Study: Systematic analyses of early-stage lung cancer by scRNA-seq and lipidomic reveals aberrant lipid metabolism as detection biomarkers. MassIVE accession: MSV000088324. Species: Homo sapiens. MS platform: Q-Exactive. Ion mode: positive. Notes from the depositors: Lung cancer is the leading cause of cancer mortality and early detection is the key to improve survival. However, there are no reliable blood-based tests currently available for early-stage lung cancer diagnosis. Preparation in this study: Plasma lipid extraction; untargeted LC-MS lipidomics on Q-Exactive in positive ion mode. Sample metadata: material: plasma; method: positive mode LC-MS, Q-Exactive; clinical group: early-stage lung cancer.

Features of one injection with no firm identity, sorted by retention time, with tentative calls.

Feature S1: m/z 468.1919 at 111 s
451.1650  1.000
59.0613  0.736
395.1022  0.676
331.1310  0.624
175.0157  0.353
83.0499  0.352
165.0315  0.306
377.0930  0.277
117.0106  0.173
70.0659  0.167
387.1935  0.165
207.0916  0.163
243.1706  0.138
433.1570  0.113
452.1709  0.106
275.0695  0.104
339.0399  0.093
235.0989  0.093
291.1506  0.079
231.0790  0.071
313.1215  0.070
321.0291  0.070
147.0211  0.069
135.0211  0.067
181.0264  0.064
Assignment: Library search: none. Candidate ion formulas, none certain: C20H30N5O6S+, score 0.24; C21H31N3O7P+, score 0.16; C23H27ClN7O2+, score 0.08. Losses from the precursor: NH3 to 451.1650, H2O + NH3 to 433.1570. Low-mass fragments fit 70.0659 C4H8N+, 59.0613 C2H7N2+. Commonly read as 70.0659 (proline immonium), though other structures fit.

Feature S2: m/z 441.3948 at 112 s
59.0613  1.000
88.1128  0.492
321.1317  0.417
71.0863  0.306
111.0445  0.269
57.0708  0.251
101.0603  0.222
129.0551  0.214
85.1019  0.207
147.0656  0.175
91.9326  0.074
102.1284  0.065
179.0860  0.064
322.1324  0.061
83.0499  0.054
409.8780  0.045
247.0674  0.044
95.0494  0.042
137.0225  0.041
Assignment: Ion C27H53O4+, likely [M+H]+ of C27H52O4; structure open. Some main peaks are unassigned, so the spectrum may be mixed.

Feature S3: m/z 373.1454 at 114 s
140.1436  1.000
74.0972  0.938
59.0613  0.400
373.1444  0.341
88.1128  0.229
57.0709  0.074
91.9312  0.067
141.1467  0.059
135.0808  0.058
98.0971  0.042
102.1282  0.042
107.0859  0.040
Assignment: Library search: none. Candidate ion formulas, none certain: C12H25N2O11+, score 0.19. Low-mass fragments fit 140.1436 C9H18N+, 88.1128 C5H14N+, 74.0972 C4H12N+, 59.0613 C2H7N2+, 57.0709 C4H9+.

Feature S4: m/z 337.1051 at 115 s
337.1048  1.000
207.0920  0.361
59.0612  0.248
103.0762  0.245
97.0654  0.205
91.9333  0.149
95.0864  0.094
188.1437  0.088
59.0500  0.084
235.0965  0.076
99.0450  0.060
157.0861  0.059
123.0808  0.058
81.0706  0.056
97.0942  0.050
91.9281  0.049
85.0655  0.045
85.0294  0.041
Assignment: Ion C15H22KO6+, likely [M+K]+ of C15H22O6; structure open. Another ion of the same compound would help confirm this. (p = 0.77).
Peak assignments: 59.0500 C3H7O+; 81.0706 C6H9+; 85.0294 C4H5O2+; 85.0655 C5H9O+; 95.0864 C7H11+; 97.0654 C6H9O+; 99.0450 C5H7O2+; 103.0762 C5H11O2+; 123.0808 C8H11O+; 157.0861 C8H13O3+; 235.0965 C13H15O4+; 337.1048 C15H22KO6+ precursor

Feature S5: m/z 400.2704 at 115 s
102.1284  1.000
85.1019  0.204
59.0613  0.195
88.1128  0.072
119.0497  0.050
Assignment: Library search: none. Candidate ion formulas, none certain: C22H34N5O2+, score 0.28. Low-mass fragments fit 102.1284 C6H16N+, 88.1128 C5H14N+, 85.1019 C6H13+, 59.0613 C2H7N2+.

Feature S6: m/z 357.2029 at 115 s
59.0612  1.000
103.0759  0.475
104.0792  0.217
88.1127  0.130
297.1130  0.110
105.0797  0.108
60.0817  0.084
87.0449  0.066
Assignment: Ion formula probably C17H29N2O6+. Another ion of the same compound would help confirm this. (p = 0.90).
Peak assignments: 59.0612 C2H7N2+; 60.0817 C3H10N+; 87.0449 C4H7O2+; 88.1127 C5H14N+; 103.0759 C5H11O2+

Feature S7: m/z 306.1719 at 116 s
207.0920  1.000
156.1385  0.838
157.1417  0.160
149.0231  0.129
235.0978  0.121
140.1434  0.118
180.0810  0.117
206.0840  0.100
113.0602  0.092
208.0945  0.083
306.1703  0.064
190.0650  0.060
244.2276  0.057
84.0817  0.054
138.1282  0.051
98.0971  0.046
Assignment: Ion formula probably C18H20N5+. This scan alone may not settle the call.

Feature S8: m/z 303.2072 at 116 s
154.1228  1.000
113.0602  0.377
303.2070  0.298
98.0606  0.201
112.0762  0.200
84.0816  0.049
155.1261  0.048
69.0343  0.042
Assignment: Ion C18H27N2O2+, likely [M+H]+ of C18H26N2O2; structure open. (p = 0.80).
Peak assignments: 69.0343 C4H5O+; 84.0816 C5H10N+; 98.0606 C5H8NO+; 112.0762 C6H10NO+; 113.0602 C6H9O2+; 154.1228 C9H16NO+; 303.2070 C18H27N2O2+ precursor

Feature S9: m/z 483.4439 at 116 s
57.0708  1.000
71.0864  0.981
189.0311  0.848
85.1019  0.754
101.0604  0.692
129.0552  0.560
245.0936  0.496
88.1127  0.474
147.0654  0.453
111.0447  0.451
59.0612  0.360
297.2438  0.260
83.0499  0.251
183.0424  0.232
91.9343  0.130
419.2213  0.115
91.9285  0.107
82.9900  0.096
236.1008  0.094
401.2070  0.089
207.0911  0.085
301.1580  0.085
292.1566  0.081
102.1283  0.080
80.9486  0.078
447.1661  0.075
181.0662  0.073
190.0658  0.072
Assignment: Ion formula probably C30H59O4+. (p = 0.50).
Peak assignments: 57.0708 C4H9+; 71.0864 C5H11+; 83.0499 C5H7O+; 85.1019 C6H13+; 101.0604 C5H9O2+; 111.0447 C6H7O2+; 129.0552 C6H9O3+; 147.0654 C6H11O4+; 297.2438 C18H33O3+
Ranked candidates for C30H58O4 [M+H]+: didodecyl hexanedioate, CCCCCCCCCCCCOC(=O)CCCCC(=O)OCCCCCCCCCCCC: 0.05; bis(10-methylundecyl) hexanedioate, CC(C)CCCCCCCCCOC(=O)CCCCC(=O)OCCCCCCCCCC(C)C: 0.05; not listed: 0.90

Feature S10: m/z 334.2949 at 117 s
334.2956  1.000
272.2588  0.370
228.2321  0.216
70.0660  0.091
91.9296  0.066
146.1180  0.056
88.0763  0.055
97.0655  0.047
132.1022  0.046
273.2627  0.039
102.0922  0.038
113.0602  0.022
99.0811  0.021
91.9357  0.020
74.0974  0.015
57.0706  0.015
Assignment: [M+H]+ of C18H39NO4; a weak lead is 2-[2-[decyl-[2-(2-hydroxyethoxy)ethyl]amino]ethoxy]ethanol, CCCCCCCCCCN(CCOCCO)CCOCCO or something close to it. (p = 0.62).
Peak assignments: 57.0706 C4H9+; 70.0660 C4H8N+; 74.0974 C4H12N+; 88.0763 C4H10NO+; 97.0655 C6H9O+; 99.0811 C6H11O+; 102.0922 C5H12NO+; 113.0602 C6H9O2+; 132.1022 C6H14NO2+; 146.1180 C7H16NO2+; 228.2321 C14H30NO+; 272.2588 C16H34NO2+ loss of C2H6O2; 334.2956 C18H40NO4+ precursor
Ranked candidates for C18H39NO4 [M+H]+: 2-[2-[decyl-[2-(2-hydroxyethoxy)ethyl]amino]ethoxy]ethanol, CCCCCCCCCCN(CCOCCO)CCOCCO: 0.62; not listed: 0.38

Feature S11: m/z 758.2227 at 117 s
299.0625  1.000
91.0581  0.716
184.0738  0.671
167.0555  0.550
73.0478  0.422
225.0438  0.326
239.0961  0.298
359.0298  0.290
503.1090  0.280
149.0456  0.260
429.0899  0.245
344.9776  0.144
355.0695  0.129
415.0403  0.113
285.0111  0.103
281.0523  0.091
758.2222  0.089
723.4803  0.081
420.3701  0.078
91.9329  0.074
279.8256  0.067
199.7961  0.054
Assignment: Likely siloxane background ion. (p = 0.95)

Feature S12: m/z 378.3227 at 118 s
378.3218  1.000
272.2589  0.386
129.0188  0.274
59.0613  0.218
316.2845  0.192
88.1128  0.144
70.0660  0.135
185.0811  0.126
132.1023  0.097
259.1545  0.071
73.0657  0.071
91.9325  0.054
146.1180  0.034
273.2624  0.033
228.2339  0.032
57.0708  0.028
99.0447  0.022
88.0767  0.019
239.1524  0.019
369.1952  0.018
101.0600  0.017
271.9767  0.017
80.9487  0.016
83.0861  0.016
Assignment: Likely CCCCCCCCCCN(CCOCCO)CCOCCOCCO or a close isomer (C20H43NO5, [M+H]+). (p = 0.75).
Peak assignments: 57.0708 C4H9+; 70.0660 C4H8N+; 73.0657 C4H9O+; 83.0861 C6H11+; 88.0767 C4H10NO+; 88.1128 C5H14N+; 99.0447 C5H7O2+; 101.0600 C5H9O2+; 132.1023 C6H14NO2+; 146.1180 C7H16NO2+; 228.2339 C14H30NO+; 272.2589 C16H34NO2+; 316.2845 C18H38NO3+ loss of C2H6O2; 378.3218 C20H44NO5+ precursor
Ranked candidates for C20H43NO5 [M+H]+: CCCCCCCCCCN(CCOCCO)CCOCCOCCO: 0.75; not listed: 0.25

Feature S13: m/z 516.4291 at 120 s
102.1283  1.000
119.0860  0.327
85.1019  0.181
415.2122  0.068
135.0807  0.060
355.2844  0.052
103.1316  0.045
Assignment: Ion formula probably C29H58NO6+. This scan alone may not settle the call. (p = 0.87).
Peak assignments: 85.1019 C6H13+; 119.0860 C9H11+; 135.0807 C9H11O+; 355.2844 C21H39O4+

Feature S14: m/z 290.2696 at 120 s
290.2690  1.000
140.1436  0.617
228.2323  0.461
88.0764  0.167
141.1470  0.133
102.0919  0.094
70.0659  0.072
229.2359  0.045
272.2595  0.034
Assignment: [M+H]+ of C16H35NO3; a weak lead is 2-[decyl-[2-(2-hydroxyethoxy)ethyl]amino]ethanol, CCCCCCCCCCN(CCO)CCOCCO or something close to it. (p = 0.63).
Peak assignments: 70.0659 C4H8N+; 88.0764 C4H10NO+; 102.0919 C5H12NO+; 140.1436 C9H18N+; 228.2323 C14H30NO+ loss of C2H6O2; 272.2595 C16H34NO2+ loss of H2O; 290.2690 C16H36NO3+ precursor
Ranked candidates for C16H35NO3 [M+H]+: 2-[decyl-[2-(2-hydroxyethoxy)ethyl]amino]ethanol, CCCCCCCCCCN(CCO)CCOCCO: 0.63; CCCCCCCCCC[N+]([O-])(CC)CCOCCO (in silico): 0.03; not listed: 0.34

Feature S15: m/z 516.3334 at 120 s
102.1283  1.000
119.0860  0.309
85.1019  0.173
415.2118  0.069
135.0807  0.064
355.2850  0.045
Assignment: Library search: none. Candidate ion formulas, none certain: C30H46NO6+, score 0.68. Assuming C30H46NO6+: peaks explained: 415.2118 C24H31O6+, 355.2850 C21H39O4+, 135.0807 C9H11O+, 119.0860 C9H11+, 102.1283 C6H16N+, 85.1019 C6H13+.

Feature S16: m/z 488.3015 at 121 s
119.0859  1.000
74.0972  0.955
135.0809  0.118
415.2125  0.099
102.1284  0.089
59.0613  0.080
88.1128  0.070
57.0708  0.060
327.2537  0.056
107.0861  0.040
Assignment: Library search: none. Candidate ion formulas, none certain: C28H42NO6+, score 0.66. Assuming C28H42NO6+: fragments: 415.2125 C24H31O6+, 327.2537 C19H35O4+, 135.0809 C9H11O+, 119.0859 C9H11+, 107.0861 C8H11+, 102.1284 C6H16N+, 88.1128 C5H14N+, 74.0972 C4H12N+, 57.0708 C4H9+.

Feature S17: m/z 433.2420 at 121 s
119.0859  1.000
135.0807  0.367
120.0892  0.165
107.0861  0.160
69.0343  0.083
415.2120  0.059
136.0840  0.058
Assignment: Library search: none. Candidate ion formulas, none certain: C20H34N4NaO5+, score 0.09. Low-mass fragments fit 119.0859 C9H11+, 107.0861 C8H11+.

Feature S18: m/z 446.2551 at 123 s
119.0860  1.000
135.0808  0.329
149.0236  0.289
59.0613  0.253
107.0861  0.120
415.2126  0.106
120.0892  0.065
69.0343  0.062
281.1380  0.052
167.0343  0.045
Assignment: Ion C25H36NO6+, likely [M+NH4]+ of C25H32O6; structure open. This scan alone may not settle the call. (p = 0.82).
Peak assignments: 69.0343 C4H5O+; 107.0861 C8H11+; 119.0860 C9H11+; 135.0808 C9H11O+; 149.0236 C8H5O3+; 167.0343 C8H7O4+; 281.1380 C15H21O5+; 415.2126 C24H31O6+ loss of CH5N
Ranked candidates for C25H32O6 [M+NH4]+: Cc1ccc(C2OC(C(O)CO)C3OC(c4ccc(C)c(C)c4)OC(C)C3O2)cc1C: 0.12; Cc1ccc(C2OC3COC(c4ccc(C(C)C)cc4)OC3C(C(O)CO)O2)cc1C: 0.08; Cc1ccc(C2OCC3OC(c4ccc(C(C)C)cc4)OC(C(O)CO)C3O2)cc1C: 0.05; not listed: 0.75

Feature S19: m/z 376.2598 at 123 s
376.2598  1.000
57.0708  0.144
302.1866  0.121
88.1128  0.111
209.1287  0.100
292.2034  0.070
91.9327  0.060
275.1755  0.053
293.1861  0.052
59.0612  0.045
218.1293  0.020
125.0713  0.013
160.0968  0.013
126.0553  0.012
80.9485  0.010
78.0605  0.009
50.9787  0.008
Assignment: Tentatively CC(C)(C)C(=O)Nc1cc(NC(=O)C(C)(C)C)cc(NC(=O)C(C)(C)C)c1 (C21H33N3O3, [M+H]+). (p = 0.65).
Peak assignments: 57.0708 C4H9+; 59.0612 C2H7N2+; 88.1128 C5H14N+; 125.0713 C6H9N2O+; 126.0553 C6H8NO2+; 160.0968 C7H14NO3+; 209.1287 C11H17N2O2+; 218.1293 C12H16N3O+; 275.1755 C16H23N2O2+; 292.2034 C16H26N3O2+ loss of C5H8O; 293.1861 C16H25N2O3+ loss of C5H9N; 302.1866 C17H24N3O2+ loss of C4H10O; 376.2598 C21H34N3O3+ precursor
Ranked candidates for C21H33N3O3 [M+H]+: CC(C)(C)C(=O)Nc1cc(NC(=O)C(C)(C)C)cc(NC(=O)C(C)(C)C)c1: 0.65; CC(C)(C)C(=O)Nc1cccc(NC(=O)C(C)(C)C)c1NC(=O)C(C)(C)C: 0.04; N-[3,5-bis(2-methylbutanoylamino)phenyl]-2-methylbutanamide, CCC(C)C(=O)Nc1cc(NC(=O)C(C)CC)cc(NC(=O)C(C)CC)c1: 0.04; CC(C)CC(=O)Nc1cc(NC(=O)C(C)(C)C)cc(NC(=O)C(C)(C)C)c1: 0.03; not listed: 0.24
